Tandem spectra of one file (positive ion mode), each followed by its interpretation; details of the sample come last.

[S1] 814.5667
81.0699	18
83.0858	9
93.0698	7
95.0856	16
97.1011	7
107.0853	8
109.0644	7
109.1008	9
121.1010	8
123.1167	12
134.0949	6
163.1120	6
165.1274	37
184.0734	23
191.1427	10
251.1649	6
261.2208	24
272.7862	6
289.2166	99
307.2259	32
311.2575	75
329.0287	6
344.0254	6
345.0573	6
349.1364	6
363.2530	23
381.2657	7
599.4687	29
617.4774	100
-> Fragments with one fitting formula: 165.1274 C11H17O+, 163.1120 C11H15O+, 123.1167 C9H15+, 121.1010 C9H13+, 109.1008 C8H13+, 107.0853 C8H11+, 97.1011 C7H13+, 95.0856 C7H11+, 93.0698 C7H9+, 83.0858 C6H11+, 81.0699 C6H9+. No formula scored well. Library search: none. Elutes at 497 s.

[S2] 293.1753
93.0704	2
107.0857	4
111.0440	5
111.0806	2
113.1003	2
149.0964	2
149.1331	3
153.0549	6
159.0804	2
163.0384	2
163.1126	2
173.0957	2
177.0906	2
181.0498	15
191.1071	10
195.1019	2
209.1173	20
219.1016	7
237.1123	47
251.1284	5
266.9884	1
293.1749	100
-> Ion C17H25O4+, likely [M+H]+ of C17H24O4; structure open. (p = 0.82). Elutes at 315 s.
Fragment ions: 293.1749 C17H25O4+ (precursor); 251.1284 C14H19O4+; 237.1123 C13H17O4+; 219.1016 C13H15O3+; 209.1173 C12H17O3+; 195.1019 C11H15O3+; 191.1071 C12H15O2+; 181.0498 C9H9O4+; 177.0906 C11H13O2+; 173.0957 C12H13O+; 163.1126 C11H15O+; 159.0804 C11H11O+; 153.0549 C8H9O3+; 149.1331 C11H17+; 149.0964 C10H13O+; 111.0806 C7H11O+; 111.0440 C6H7O2+; 107.0857 C8H11+

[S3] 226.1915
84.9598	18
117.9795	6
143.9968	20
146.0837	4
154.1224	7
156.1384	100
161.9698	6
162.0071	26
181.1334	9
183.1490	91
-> Fragments with one fitting formula: 156.1384 C9H18NO+. Formula candidates: C12H24N3O+ (score 0.32, explains 55%). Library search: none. Elutes at 181 s.

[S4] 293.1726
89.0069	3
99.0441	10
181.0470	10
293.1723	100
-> Ion formula probably C15H26NaO4+. (p = 0.89). Elutes at 343 s.
Fragment ions: 293.1723 C15H26NaO4+ (precursor); 181.0470 C7H10NaO4+; 99.0441 C5H7O2+

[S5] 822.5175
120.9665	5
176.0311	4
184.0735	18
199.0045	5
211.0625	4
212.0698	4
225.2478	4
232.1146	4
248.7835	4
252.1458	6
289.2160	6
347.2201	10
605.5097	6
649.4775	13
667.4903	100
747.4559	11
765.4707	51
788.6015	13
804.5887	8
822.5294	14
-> Ion formula probably C49H68N5O6+. This ion alone may not settle the call. Elutes at 509 s.

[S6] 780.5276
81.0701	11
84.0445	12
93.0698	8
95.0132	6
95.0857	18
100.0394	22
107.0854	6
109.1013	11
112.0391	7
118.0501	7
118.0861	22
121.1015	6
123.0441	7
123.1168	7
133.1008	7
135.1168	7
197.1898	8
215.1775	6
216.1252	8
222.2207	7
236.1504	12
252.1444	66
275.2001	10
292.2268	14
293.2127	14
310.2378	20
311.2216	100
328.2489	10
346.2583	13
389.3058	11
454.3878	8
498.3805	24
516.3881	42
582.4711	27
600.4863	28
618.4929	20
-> Fragments with one fitting formula: 135.1168 C10H15+, 133.1008 C10H13+, 123.1168 C9H15+, 123.0441 C7H7O2+, 121.1015 C9H13+, 118.0861 C5H12NO2+, 118.0501 C4H8NO3+, 112.0391 C5H6NO2+, 109.1013 C8H13+, 107.0854 C8H11+, 100.0394 C4H6NO2+, 95.0857 C7H11+, 95.0132 C5H3O2+, 93.0698 C7H9+, 84.0445 C4H6NO+, 81.0701 C6H9+. No formula scored well. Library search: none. Elutes at 471 s.

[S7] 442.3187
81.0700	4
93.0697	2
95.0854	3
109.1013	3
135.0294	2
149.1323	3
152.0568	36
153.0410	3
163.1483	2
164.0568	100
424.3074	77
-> Ion C25H40N5O2+, likely [M+H]+ of C25H39N5O2; structure open. (p = 0.86). Elutes at 257 s.
Fragment ions: 424.3074 C25H38N5O+; 164.0568 C6H6N5O+; 152.0568 C5H6N5O+; 81.0700 C6H9+

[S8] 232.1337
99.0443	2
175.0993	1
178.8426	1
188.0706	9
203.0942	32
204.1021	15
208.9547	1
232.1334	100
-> Likely 7-Diethylamino-4-methylcoumarin, CCN(CC)c1ccc2c(C)cc(=O)oc2c1 (C14H17NO2, [M+H]+). Likely class: Coumarins and derivatives. (p = 0.86). Elutes at 261 s.
Fragment ions: 232.1334 C14H18NO2+ (precursor); 204.1021 C12H14NO2+; 203.0942 C12H13NO2+•; 188.0706 C11H10NO2+; 99.0443 C5H7O2+
Possible structures for C14H17NO2 [M+H]+ (probability): 7-Diethylamino-4-methylcoumarin, CCN(CC)c1ccc2c(C)cc(=O)oc2c1 (0.86); something else (0.14)

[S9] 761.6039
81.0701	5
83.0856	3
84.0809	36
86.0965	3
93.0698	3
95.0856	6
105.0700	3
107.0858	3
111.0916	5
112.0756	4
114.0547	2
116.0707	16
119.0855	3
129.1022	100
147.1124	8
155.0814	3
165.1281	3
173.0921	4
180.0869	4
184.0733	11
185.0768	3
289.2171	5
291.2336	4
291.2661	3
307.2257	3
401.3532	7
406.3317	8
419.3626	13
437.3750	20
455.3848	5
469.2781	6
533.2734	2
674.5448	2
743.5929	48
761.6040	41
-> Ion formula probably C45H81N2O7+. (p = 0.51). Elutes at 496 s.
Fragment ions: 761.6040 C45H81N2O7+ (precursor); 743.5929 C45H79N2O6+; 455.3848 C26H51N2O4+; 437.3750 C26H49N2O3+; 419.3626 C26H47N2O2+; 406.3317 C25H44NO3+; 401.3532 C26H45N2O+; 289.2171 C19H29O2+; 184.0733 C9H12O4+•; 180.0869 C6H14NO5+; 147.1124 C6H15N2O2+; 129.1022 C6H13N2O+; 116.0707 C5H10NO2+; 112.0756 C6H10NO+; 111.0916 C6H11N2+; 95.0856 C7H11+; 84.0809 C5H10N+; 81.0701 C6H9+

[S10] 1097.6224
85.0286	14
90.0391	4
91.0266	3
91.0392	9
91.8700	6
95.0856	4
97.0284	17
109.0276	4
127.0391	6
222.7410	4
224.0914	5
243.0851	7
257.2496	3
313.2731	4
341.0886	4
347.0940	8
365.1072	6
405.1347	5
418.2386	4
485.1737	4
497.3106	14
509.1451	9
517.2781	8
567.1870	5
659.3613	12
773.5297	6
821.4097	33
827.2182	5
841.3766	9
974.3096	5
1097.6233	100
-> Fragments with one fitting formula: 127.0391 C6H7O3+, 97.0284 C5H5O2+, 95.0856 C7H11+, 91.0392 C3H7O3+, 85.0286 C4H5O2+. No formula scored well. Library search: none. Elutes at 510 s.

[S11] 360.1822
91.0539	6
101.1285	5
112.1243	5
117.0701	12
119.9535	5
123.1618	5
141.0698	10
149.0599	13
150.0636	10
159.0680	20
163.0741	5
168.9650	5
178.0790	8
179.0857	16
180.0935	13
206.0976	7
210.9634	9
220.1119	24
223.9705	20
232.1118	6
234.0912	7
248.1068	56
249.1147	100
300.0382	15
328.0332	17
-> Fragments with one fitting formula: 141.0698 C11H9+, 117.0701 C9H9+, 91.0539 C7H7+. No formula scored well. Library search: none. Elutes at 280 s.

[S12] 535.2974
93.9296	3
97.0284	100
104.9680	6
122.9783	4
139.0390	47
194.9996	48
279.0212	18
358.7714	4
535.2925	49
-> Fragments with one fitting formula: 139.0390 C7H7O3+, 97.0284 C5H5O2+. No formula scored well. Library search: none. Elutes at 387 s.

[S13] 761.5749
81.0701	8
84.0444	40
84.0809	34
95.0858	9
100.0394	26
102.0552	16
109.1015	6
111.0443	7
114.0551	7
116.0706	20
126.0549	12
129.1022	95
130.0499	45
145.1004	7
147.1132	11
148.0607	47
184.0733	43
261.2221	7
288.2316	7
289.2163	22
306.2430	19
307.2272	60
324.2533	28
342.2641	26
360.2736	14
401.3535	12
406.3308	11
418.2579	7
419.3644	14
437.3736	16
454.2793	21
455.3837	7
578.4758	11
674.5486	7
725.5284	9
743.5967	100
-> Fragments with one fitting formula: 147.1132 C6H15N2O2+, 145.1004 C11H13+, 130.0499 C5H8NO3+, 129.1022 C6H13N2O+, 116.0706 C5H10NO2+, 114.0551 C5H8NO2+, 111.0443 C6H7O2+, 109.1015 C8H13+, 102.0552 C4H8NO2+, 100.0394 C4H6NO2+, 95.0858 C7H11+, 84.0809 C5H10N+, 84.0444 C4H6NO+, 81.0701 C6H9+. No formula scored well. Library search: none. Elutes at 507 s.

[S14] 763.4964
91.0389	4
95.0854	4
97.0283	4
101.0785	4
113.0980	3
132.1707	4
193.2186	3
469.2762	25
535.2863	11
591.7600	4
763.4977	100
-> Fragments with one fitting formula: 95.0854 C7H11+, 91.0389 C3H7O3+. No formula scored well. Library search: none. Elutes at 480 s.

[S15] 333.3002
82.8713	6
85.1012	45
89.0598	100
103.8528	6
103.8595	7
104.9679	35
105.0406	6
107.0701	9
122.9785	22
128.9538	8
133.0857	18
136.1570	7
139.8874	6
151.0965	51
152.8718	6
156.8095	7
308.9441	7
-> Ion C19H41O4+, likely [M+H]+ of C19H40O4; structure open. This scan alone may not settle the call. (p = 0.92). Elutes at 358 s.
Fragment ions: 151.0965 C6H15O4+; 107.0701 C4H11O3+; 85.1012 C6H13+
Possible structures for C19H40O4 [M+H]+ (probability): 2-[2-(2-tridecoxyethoxy)ethoxy]ethanol, CCCCCCCCCCCCCOCCOCCOCCO (0.45); something else (0.55)

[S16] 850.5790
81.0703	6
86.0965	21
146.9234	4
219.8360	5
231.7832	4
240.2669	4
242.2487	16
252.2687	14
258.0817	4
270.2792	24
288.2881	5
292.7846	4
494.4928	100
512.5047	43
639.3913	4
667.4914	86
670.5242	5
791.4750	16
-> Fragments with one fitting formula: 86.0965 C5H12N+, 81.0703 C6H9+. No formula scored well. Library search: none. Elutes at 500 s.

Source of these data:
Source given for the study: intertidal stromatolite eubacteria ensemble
Mass spectrometer: Q Exactive
Preparation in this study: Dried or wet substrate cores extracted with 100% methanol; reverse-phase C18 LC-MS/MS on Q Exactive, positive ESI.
Core depth: top
Setting: Lower of pool
Material: stromatolite substrate core
Extract: methanol (100%)
Time: day 1
Method: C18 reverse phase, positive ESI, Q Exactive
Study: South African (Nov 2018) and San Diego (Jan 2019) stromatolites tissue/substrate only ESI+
